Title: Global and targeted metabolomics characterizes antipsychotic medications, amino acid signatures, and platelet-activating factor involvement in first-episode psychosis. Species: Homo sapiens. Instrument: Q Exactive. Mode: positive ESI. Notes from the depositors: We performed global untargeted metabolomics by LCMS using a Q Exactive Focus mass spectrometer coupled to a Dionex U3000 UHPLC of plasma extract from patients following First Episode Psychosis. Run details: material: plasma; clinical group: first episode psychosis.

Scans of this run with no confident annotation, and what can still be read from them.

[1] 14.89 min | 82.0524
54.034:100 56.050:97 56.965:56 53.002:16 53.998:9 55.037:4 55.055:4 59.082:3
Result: Fragments with one fitting formula: 54.034 C3H4N+.

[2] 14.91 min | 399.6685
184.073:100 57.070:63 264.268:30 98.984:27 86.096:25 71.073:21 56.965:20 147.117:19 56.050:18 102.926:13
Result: Fragments with one fitting formula: 147.117 C11H15+, 86.096 C5H12N+, 57.070 C4H9+, 56.050 C3H6N+.

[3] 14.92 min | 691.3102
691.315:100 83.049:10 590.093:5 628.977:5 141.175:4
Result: Tentative composition C34H54NaO9P2+. This ion alone may not settle the call.
